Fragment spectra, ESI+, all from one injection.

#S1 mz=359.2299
strong (>30%): 85.029 [C4H5O2+] 86.097 [C5H12N+] 127.039 [C6H7O3+] 145.050 [C6H9O4+] 147.077 [C5H11N2O3+] 185.165 [C10H21N2O+]
medium (5-30%): 87.055 [C3H7N2O+] 87.101 91.040 [C3H7O3+] 97.029 [C5H5O2+] 102.055 [C4H8NO2+] 109.028 [C6H5O2+] 130.051 163.060 199.180 [C11H23N2O+] 213.160 [C11H21N2O2+] 245.117 246.149 [C15H20NO2+]
Interpretation: Tentative composition C16H31N4O5+. The call may need more than this one scan. (p = 0.60). Elutes at 1.0 min.

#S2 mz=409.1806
strong (>30%): 86.097 [C5H12N+] 114.091 [C6H12NO+] 116.072 132.104 169.136 198.079 [C12H10N2O+•] 213.127 [C15H17O+] 310.181 311.165 355.150 [C16H23N2O7+] 373.165
medium (5-30%): 98.061 [C5H8NO+] 136.077 [C8H10NO+] 148.063 [C8H8N2O+•] 152.072 214.072 [C9H12NO5+] 215.141 [C15H19O+] 312.167
Interpretation: Tentative composition C16H29N2O10+. A better scan would help confirm this. (p = 0.58). Elutes at 0.8 min.
Possible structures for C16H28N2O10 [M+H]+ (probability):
N-(1-deoxyfructos-1-yl)-isoleucyl-aspartate, CCC(C)C(NCC1(O)OCC(O)C(O)C1O)C(=O)NC(CC(=O)O)C(=O)O 0.22
not listed 0.78

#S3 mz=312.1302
strong (>30%): 115.076 [C6H11O2+] 132.044 136.076 213.127
medium (5-30%): 84.960 86.097 104.054 116.072 150.059 169.135 171.151 174.902 192.913 197.131 248.902 266.915 282.146 288.931
Interpretation: Tentative composition C11H22NO9+. The call may need more than this one scan. (p = 0.67). Elutes at 0.9 min.

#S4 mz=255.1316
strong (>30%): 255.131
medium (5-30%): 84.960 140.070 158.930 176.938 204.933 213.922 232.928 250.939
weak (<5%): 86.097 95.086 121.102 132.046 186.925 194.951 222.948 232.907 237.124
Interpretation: Tentative composition C10H20N2NaO4+. This ion alone may not settle the call. Elutes at 0.8 min.

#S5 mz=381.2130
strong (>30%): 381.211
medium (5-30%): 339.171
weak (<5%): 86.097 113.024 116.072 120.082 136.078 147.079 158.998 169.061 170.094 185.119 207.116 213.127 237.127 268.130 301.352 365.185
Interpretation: Small ions: 120.082 C8H10N+, 116.072 C5H10NO2+, 113.024 C5H5O3+, 86.097 C5H12N+. Formula: undetermined. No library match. Elutes at 1.0 min.

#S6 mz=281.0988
strong (>30%): 136.062 [C5H6N5+] 162.041 [C6H4N5O+]
medium (5-30%): 120.066 [C4H10NO3+] 120.081 137.066 163.045 281.099 [C10H13N6O4+ (precursor)]
weak (<5%): 102.056 158.999 174.971 200.073
Interpretation: Tentatively 3-hydroxy-2-(7H-purin-6-ylcarbamoylamino)butanoic acid, CC(O)C(NC(=O)Nc1ncnc2nc[nH]c12)C(=O)O (C10H12N6O4, [M+H]+). (p = 0.65). Elutes at 1.0 min.
Possible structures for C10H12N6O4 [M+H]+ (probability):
3-hydroxy-2-(7H-purin-6-ylcarbamoylamino)butanoic acid, CC(O)C(NC(=O)Nc1ncnc2nc[nH]c12)C(=O)O 0.65
not listed 0.35

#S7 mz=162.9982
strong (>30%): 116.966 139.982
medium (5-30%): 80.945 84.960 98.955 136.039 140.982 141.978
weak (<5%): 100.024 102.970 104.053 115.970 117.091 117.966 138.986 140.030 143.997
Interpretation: Likely inorganic or metal-containing ion. (p = 0.80). Elutes at 1.0 min.

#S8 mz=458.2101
strong (>30%): 296.157 [C12H23N3NaO4+] 338.169 458.211 [C18H33N3NaO9+ (precursor)]
medium (5-30%): 140.070 [C7H10NO2+] 183.077 [C8H11N2O3+] 209.057 237.089 308.163 338.204 [C15H29N3NaO4+] 339.177
weak (<5%): 86.097 [C5H12N+] 117.092 [C6H13O2+] 180.090 238.091 279.134 290.121 297.163 422.193
Interpretation: Tentative composition C18H33N3NaO9+. This ion alone may not settle the call. (p = 0.67). Elutes at 1.0 min.

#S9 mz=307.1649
strong (>30%): 307.165 [C16H23N2O4+ (precursor)]
medium (5-30%): 261.159 [C15H21N2O2+] 262.163
weak (<5%): 84.081 [C5H10N+] 86.097 104.071 [C4H10NO2+] 120.081 [C8H10N+] 128.108 129.104 130.067 132.083 144.102 [C7H14NO2+] 159.092 [C10H11N2+] 160.097 161.131 216.105 261.133 289.123
Interpretation: Tentative composition C16H23N2O4+. A better scan would help confirm this. (p = 0.84). Elutes at 0.8 min.

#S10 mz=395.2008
strong (>30%): 311.159 [C15H23N2O5+] 359.182 [C16H27N2O7+]
medium (5-30%): 86.097 [C5H12N+] 110.061 132.102 [C6H14NO2+] 136.041 136.077 164.109 169.136 184.063 213.126 [C15H17O+] 215.143 [C15H19O+] 230.143 233.149 [C10H21N2O4+] 275.996 312.163 341.170 [C16H25N2O6+] 365.184
Interpretation: Likely formula C16H30N2O9 ([M+H]+, ion C16H31N2O9+). A better scan would help confirm this. (p = 0.74). Elutes at 0.8 min.

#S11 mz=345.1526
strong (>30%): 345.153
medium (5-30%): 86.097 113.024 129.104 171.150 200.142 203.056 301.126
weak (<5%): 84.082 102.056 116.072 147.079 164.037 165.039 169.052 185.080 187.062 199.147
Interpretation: Small ions: 171.150 C9H19N2O+, 116.072 C5H10NO2+, 113.024 C5H5O3+, 102.056 C4H8NO2+, 86.097 C5H12N+, 84.082 C5H10N+. Formula: undetermined. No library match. Elutes at 0.9 min.

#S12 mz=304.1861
strong (>30%): 159.113 [C7H15N2O2+] 173.129 [C8H17N2O2+]
medium (5-30%): 86.097 [C5H12N+] 101.072 [C4H9N2O+] 114.093 125.098 126.091 [C7H12NO+] 128.108 129.104 143.107 [C8H15O2+] 157.136 158.997 160.117 174.132 177.010 187.108 [C8H15N2O3+] 201.123 [C9H17N2O3+] 285.181
Interpretation: Likely formula C13H25N3O5 ([M+H]+, ion C13H26N3O5+). A better scan would help confirm this. (p = 0.74). Elutes at 0.9 min.

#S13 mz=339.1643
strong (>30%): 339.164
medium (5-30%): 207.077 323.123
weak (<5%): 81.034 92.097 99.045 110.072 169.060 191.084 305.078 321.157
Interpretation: Small ions: 99.045 C5H7O2+, 81.034 C5H5O+. Formula: undetermined. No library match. Elutes at 0.9 min.

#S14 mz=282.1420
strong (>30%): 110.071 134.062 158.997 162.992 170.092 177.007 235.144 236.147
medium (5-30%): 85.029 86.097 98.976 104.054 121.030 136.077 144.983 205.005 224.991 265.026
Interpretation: Small ions: 86.097 C5H12N+, 85.029 C4H5O2+. Formula: undetermined. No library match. Elutes at 0.8 min.

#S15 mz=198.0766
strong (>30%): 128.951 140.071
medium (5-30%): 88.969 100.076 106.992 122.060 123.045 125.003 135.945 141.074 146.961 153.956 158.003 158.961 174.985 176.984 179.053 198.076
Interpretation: Tentative composition C9H12NO4+. A better scan would help confirm this. Much of the strong signal is not assigned to this ion. Elutes at 0.9 min.

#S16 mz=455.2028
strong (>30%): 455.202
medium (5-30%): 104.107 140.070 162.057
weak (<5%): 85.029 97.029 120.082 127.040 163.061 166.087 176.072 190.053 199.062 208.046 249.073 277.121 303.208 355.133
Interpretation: Small ions: 104.107 C5H14NO+, 97.029 C5H5O2+. Formula: undetermined. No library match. Elutes at 0.9 min.

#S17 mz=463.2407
strong (>30%): 86.097 [C5H12N+] 126.055 [C6H8NO2+] 147.076 [C5H11N2O3+] 183.113 [C9H15N2O2+] 243.134 [C11H19N2O4+] 260.160 [C11H22N3O4+]
medium (5-30%): 84.045 [C4H6NO+] 102.056 [C4H8NO2+] 127.060 137.062 138.057 140.068 168.068 204.087 [C8H14NO5+] 215.139 [C10H19N2O3+] 230.117 [C14H16NO2+] 261.168 463.246
Interpretation: Tentative composition C19H35N4O9+. (p = 0.59). Elutes at 0.8 min.

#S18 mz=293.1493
strong (>30%): 206.081 [C11H12NO3+] 234.076 [C12H12NO4+] 293.149 [C15H21N2O4+ (precursor)]
medium (5-30%): 83.061 [C4H7N2+] 84.044 [C4H6NO+] 104.053 120.081 [C8H10N+] 144.066 [C6H10NO3+] 148.039 [C8H6NO2+] 162.055 [C9H8NO2+] 166.086 [C9H12NO2+] 180.069 207.085 231.113 [C13H15N2O2+] 235.079 276.134 277.116
weak (<5%): 162.076 [C6H12NO4+]
Interpretation: Tentative composition C15H21N2O4+. (p = 0.56). Elutes at 0.9 min.

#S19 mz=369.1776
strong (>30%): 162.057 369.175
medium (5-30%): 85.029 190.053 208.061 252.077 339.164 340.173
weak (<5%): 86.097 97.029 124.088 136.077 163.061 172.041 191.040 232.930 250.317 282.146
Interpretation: Small ions: 97.029 C5H5O2+, 86.097 C5H12N+, 85.029 C4H5O2+. Formula: undetermined. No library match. Elutes at 0.8 min.

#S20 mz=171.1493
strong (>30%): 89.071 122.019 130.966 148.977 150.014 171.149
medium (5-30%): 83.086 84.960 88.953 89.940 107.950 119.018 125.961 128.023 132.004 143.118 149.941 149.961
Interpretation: Tentative composition C9H19N2O+. The call may need more than this one scan. Much of the strong signal is not assigned to this ion. Elutes at 0.7 min.

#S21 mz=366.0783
strong (>30%): 366.078 [C14H17NNaO9+ (precursor)]
medium (5-30%): 144.066 [C6H10NO3+] 161.092 185.042 [C6H10NaO5+] 203.053 [C6H12NaO6+] 204.027 [C8H7NNaO4+]
weak (<5%): 84.045 [C4H6NO+] 86.096 [C5H12N+] 131.995 136.076 [C8H10NO+] 186.018 188.071 [C11H10NO2+] 205.033 281.149 282.156 303.052 311.160 329.171
Interpretation: Likely formula C14H17NO9 ([M+Na]+, ion C14H17NNaO9+). A better scan would help confirm this. (p = 0.89). Elutes at 0.8 min.

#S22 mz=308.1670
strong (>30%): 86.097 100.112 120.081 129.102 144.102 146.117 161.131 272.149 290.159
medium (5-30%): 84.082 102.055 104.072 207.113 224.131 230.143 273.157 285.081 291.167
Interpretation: Small ions: 120.081 C8H10N+, 104.072 C4H10NO2+, 102.055 C4H8NO2+, 100.112 C6H14N+, 86.097 C5H12N+, 84.082 C5H10N+. Formula: undetermined. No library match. Elutes at 0.9 min.

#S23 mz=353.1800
strong (>30%): 353.180 [C14H26N4NaO5+ (precursor)]
medium (5-30%): 136.077 146.060 [C9H8NO+]
weak (<5%): 86.097 [C5H12N+] 109.029 [C6H5O2+] 110.071 [C5H8N3+] 130.088 162.055 [C9H8NO2+] 169.059 [C5H10N2NaO3+] 174.055 [C10H8NO2+] 182.035 192.068 [C13H8N2+•] 223.159 239.105 249.164 272.069 282.144 336.112
Interpretation: Likely formula C14H26N4O5 ([M+Na]+, ion C14H26N4NaO5+). This ion alone may not settle the call. (p = 0.89). Elutes at 0.9 min.

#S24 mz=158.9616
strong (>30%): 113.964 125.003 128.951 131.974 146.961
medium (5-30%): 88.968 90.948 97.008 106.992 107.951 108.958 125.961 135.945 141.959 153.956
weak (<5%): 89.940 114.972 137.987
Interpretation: Likely inorganic or metal-containing ion. (p = 0.80). Elutes at 0.7 min.

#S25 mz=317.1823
strong (>30%): 86.097 [C5H12N+] 102.055 [C4H8NO2+] 129.102 [C6H13N2O+] 143.118 [C7H15N2O+] 147.076 [C5H11N2O3+] 162.076 [C6H12NO4+] 173.129 [C8H17N2O2+] 187.108 [C8H15N2O3+]
medium (5-30%): 84.045 [C4H6NO+] 87.055 [C3H7N2O+] 116.071 [C5H10NO2+] 121.066 127.087 [C6H11N2O+] 132.103 141.066 [C6H9N2O2+] 144.066 [C6H10NO3+] 186.090 [C12H12NO+] 201.127 [C12H15N3+•]
Interpretation: Tentative composition C13H25N4O5+. The call may need more than this one scan. (p = 0.71). Elutes at 0.8 min.

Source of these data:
Organism or sample type: Zea mays
Acquired on: Q-Exactive
Preparation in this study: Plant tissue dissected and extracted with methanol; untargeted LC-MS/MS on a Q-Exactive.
Material: corn plant tissue
Treatment: untreated control
Extract: methanol
Study: Corn-Bacillus Interaction V
Repository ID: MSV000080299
